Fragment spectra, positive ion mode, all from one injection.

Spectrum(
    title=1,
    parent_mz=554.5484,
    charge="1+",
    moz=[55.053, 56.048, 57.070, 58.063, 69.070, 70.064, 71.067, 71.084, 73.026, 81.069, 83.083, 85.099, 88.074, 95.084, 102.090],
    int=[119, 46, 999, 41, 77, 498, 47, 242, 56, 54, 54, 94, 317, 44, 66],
    ann=["C4H7+", "", "C4H9+", "", "C5H9+", "", "", "C5H11+", "", "C6H9+", "", "C6H13+", "", "C7H11+", ""]
)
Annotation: Ion formula probably C35H72NO3+. (p = 0.88). RT = 175 s

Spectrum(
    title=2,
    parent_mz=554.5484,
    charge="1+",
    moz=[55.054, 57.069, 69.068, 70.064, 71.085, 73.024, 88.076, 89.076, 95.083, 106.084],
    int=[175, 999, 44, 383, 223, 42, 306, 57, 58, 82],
    ann=["C4H7+", "C4H9+", "", "", "C5H11+", "", "", "", "", ""]
)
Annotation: Ion formula probably C35H72NO3+. (p = 0.88). RT = 172 s

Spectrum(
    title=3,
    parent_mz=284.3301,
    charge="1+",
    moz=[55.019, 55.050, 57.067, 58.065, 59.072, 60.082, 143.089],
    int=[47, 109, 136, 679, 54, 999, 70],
    ann=["", "", "", "C3H8N+", "", "C3H10N+", ""]
)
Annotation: [M]+ of C19H42N; probably cetrimonium, CCCCCCCCCCCCCCCC[N+](C)(C)C or a near isomer. Likely class: Organonitrogen compounds. (p = 0.89). RT = 175 s.
Possible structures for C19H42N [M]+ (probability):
cetrimonium, CCCCCCCCCCCCCCCC[N+](C)(C)C, p=0.89
none of these, p=0.11

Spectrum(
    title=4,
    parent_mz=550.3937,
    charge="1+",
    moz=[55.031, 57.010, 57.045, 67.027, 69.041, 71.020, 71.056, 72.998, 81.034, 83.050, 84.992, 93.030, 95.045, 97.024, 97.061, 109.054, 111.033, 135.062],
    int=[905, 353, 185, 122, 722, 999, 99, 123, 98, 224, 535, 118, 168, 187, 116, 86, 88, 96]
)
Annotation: The ion is C28H56NO9+. This scan alone may not settle the call. Much of the strong signal is not assigned to this ion. RT = 159 s

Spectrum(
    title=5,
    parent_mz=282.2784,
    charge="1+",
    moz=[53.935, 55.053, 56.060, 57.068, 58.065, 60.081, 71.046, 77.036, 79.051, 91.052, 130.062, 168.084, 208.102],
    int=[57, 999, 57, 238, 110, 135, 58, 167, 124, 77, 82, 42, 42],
    ann=["", "C4H7+", "", "", "C3H8N+", "C3H10N+", "", "", "", "", "", "", ""]
)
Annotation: The ion is C18H36NO+. This scan alone may not settle the call. (p = 0.93). RT = 171 s

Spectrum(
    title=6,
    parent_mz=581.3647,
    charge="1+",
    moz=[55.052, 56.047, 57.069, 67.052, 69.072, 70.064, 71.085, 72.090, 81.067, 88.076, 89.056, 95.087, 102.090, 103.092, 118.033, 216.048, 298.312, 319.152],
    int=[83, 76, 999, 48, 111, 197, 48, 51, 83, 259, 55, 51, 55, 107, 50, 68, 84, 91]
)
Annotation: By mass alone: 88.076 C4H10NO+, 70.064 C4H8N+, 57.069 C4H9+. Possible markers: 70.064 (proline immonium). No formula scored well. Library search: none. RT = 166 s

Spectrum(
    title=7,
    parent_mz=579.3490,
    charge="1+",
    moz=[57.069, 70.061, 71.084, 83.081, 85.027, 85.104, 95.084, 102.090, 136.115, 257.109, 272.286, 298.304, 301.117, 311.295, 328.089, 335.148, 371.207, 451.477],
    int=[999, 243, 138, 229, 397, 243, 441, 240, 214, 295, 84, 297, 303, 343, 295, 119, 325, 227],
    ann=["C4H9+", "", "C5H11+", "", "C4H5O2+", "", "C7H11+", "", "", "", "", "", "", "C20H39O2+", "", "C18H23O6+", "C19H31O7+", ""]
)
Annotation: Ion formula probably C32H51O9+. This scan alone may not settle the call. (p = 0.76). RT = 162 s

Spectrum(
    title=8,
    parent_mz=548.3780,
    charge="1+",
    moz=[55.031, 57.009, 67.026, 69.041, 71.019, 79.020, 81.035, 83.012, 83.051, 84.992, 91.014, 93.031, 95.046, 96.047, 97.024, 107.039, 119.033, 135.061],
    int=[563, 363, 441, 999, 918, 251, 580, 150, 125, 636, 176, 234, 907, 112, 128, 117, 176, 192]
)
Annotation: Ion formula probably C28H54NO9+. This scan alone may not settle the call. Much of the strong signal is not assigned to this ion. RT = 155 s

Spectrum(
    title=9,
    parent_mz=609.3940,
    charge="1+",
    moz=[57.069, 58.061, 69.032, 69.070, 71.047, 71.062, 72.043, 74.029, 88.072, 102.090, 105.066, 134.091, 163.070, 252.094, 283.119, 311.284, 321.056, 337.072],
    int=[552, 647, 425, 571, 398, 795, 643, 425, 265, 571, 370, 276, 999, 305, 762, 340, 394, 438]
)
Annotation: By mass alone: 72.043 C3H6NO+, 69.070 C5H9+, 57.069 C4H9+. No formula scored well. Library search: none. RT = 172 s

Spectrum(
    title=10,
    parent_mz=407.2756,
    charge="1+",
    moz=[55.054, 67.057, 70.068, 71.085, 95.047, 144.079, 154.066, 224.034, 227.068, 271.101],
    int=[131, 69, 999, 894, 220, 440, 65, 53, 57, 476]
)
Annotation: By mass alone: 71.085 C5H11+, 55.054 C4H7+. No formula scored well. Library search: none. RT = 164 s

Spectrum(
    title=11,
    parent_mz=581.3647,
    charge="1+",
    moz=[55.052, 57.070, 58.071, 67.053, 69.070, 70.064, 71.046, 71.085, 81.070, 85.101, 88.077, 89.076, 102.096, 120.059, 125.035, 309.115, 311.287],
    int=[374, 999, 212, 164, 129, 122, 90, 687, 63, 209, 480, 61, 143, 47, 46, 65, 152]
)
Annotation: By mass alone: 85.101 C6H13+, 81.070 C6H9+, 71.085 C5H11+, 70.064 C4H8N+, 69.070 C5H9+, 57.070 C4H9+. No formula scored well. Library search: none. RT = 166 s

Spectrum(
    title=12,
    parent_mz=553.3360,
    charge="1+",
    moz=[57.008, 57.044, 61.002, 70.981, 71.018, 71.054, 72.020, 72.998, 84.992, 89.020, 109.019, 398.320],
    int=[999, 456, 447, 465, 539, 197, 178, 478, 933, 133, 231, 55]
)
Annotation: Ion formula probably C28H50NaO9+. Another ion of the same compound would help confirm this. Much of the strong signal is not assigned to this ion. RT = 156 s

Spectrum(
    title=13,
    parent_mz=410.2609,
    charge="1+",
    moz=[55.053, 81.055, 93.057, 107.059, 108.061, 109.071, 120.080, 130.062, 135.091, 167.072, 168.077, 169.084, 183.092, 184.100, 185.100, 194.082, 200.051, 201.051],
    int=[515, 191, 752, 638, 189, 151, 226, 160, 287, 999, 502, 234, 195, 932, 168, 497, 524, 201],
    ann=["C4H7+", "", "", "C6H7N2+", "", "", "C8H10N+", "", "C8H11N2+", "", "", "", "C12H11N2+", "", "", "", "C12H10NS+", ""]
)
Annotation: Ion formula probably C25H36N3S+. (p = 0.78). RT = 173 s

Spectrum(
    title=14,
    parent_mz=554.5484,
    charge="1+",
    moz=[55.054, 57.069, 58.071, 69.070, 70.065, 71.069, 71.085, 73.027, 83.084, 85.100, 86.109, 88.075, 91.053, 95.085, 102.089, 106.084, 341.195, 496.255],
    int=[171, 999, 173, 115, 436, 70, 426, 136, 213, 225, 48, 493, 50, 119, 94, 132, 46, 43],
    ann=["C4H7+", "C4H9+", "", "C5H9+", "", "", "C5H11+", "C3H5O2+", "C6H11+", "C6H13+", "", "", "C7H7+", "C7H11+", "", "", "", ""]
)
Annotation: Ion formula probably C35H72NO3+. (p = 0.88). RT = 173 s

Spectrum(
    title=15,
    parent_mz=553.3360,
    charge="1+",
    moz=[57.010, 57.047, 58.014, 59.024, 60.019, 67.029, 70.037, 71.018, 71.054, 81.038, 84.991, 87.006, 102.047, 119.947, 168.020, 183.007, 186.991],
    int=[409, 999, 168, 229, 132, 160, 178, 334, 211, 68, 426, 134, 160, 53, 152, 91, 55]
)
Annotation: Ion formula probably C28H50NaO9+. Another ion of the same compound would help confirm this. Much of the strong signal is not assigned to this ion. RT = 158 s

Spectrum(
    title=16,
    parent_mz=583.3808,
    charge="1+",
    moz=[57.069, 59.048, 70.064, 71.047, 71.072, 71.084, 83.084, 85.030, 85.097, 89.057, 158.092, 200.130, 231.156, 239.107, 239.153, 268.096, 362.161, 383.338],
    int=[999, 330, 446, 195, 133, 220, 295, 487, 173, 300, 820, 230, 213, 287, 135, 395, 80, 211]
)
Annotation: By mass alone: 83.084 C6H11+, 71.084 C5H11+, 70.064 C4H8N+, 59.048 C3H7O+, 57.069 C4H9+. Possible markers: 70.064 (proline immonium). No formula scored well. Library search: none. RT = 168 s

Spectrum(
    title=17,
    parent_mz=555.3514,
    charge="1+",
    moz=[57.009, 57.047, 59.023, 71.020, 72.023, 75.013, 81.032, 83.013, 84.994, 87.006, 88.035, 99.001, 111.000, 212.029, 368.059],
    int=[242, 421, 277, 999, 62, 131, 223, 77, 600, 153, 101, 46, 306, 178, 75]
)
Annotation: Ion formula probably C28H52NaO9+. Another ion of the same compound would help confirm this. Much of the strong signal is not assigned to this ion. RT = 159 s

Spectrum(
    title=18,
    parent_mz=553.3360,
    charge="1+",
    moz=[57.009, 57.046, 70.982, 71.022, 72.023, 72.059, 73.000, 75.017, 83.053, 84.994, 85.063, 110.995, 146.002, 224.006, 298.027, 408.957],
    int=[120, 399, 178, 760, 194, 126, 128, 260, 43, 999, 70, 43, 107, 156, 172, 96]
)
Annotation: Ion formula probably C28H50NaO9+. Another ion of the same compound would help confirm this. Much of the strong signal is not assigned to this ion. RT = 157 s

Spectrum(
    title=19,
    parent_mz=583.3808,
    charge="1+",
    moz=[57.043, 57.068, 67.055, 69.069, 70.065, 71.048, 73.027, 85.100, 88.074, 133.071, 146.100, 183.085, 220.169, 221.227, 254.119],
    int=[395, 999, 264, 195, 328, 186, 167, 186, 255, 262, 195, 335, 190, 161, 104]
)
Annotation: By mass alone: 88.074 C4H10NO+, 85.100 C6H13+, 73.027 C3H5O2+, 70.065 C4H8N+, 69.069 C5H9+, 67.055 C5H7+, 57.068 C4H9+, 57.043 C2H5N2+. Possible markers: 70.065 (proline immonium). No formula scored well. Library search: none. RT = 169 s

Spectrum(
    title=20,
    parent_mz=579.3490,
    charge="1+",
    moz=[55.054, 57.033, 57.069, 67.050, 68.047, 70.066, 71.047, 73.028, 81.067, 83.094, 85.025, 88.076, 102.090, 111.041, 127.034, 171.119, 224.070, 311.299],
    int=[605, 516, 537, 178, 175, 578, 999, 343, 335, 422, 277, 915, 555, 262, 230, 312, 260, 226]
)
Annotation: By mass alone: 88.076 C4H10NO+, 73.028 C3H5O2+, 70.066 C4H8N+, 57.069 C4H9+, 57.033 C3H5O+, 55.054 C4H7+. Possible markers: 70.066 (proline immonium). No formula scored well. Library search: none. RT = 163 s

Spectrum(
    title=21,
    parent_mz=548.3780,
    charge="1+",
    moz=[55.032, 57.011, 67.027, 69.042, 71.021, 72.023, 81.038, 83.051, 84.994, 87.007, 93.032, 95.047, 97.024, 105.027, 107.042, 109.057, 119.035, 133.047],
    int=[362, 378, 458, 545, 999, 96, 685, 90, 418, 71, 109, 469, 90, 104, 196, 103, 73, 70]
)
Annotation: Ion formula probably C28H54NO9+. This scan alone may not settle the call. Much of the strong signal is not assigned to this ion. RT = 156 s

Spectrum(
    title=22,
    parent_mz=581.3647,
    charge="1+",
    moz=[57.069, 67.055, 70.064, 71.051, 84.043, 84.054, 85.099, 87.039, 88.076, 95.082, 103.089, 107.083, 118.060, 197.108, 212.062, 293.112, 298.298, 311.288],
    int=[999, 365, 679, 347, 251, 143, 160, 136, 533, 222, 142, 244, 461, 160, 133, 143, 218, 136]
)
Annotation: By mass alone: 88.076 C4H10NO+, 85.099 C6H13+, 84.054 C3H6N3+, 70.064 C4H8N+, 67.055 C5H7+, 57.069 C4H9+. Possible markers: 70.064 (proline immonium). No formula scored well. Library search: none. RT = 164 s

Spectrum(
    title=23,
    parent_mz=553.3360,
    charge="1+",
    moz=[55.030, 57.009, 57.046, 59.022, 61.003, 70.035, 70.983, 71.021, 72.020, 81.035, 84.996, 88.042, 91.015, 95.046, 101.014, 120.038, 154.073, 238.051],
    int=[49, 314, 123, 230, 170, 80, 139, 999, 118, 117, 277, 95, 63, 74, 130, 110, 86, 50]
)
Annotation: Ion formula probably C28H50NaO9+. Another ion of the same compound would help confirm this. Much of the strong signal is not assigned to this ion. RT = 156 s

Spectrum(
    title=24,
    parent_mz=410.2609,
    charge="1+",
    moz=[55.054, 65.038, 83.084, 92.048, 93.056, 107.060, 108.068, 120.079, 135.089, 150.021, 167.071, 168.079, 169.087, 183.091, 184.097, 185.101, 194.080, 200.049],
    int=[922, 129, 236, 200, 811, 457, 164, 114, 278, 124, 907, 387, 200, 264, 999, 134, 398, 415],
    ann=["C4H7+", "C5H5+", "C6H11+", "C6H6N+", "", "C6H7N2+", "", "C8H10N+", "", "", "", "C12H10N+", "", "C12H11N2+", "", "", "", ""]
)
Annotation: Ion formula probably C25H36N3S+. (p = 0.78). RT = 172 s

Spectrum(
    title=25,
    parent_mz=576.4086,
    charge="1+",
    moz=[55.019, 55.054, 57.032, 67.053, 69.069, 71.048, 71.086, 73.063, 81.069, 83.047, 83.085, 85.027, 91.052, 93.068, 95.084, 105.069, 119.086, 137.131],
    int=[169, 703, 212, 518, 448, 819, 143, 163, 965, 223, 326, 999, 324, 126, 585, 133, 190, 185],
    ann=["C3H3O+", "C4H7+", "C3H5O+", "C5H7+", "C5H9+", "C4H7O+", "C5H11+", "C4H9O+", "C6H9+", "C5H7O+", "C6H11+", "C4H5O2+", "C7H7+", "C7H9+", "C7H11+", "C8H9+", "C9H11+", "C10H17+"]
)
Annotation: Likely formula C30H54O9 ([M+NH4]+, ion C30H58NO9+). (p = 0.86). RT = 166 s

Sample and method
Organism: Antarctic bacteria
Acquired on: Agilent QTOF
Medium: CGA
Project: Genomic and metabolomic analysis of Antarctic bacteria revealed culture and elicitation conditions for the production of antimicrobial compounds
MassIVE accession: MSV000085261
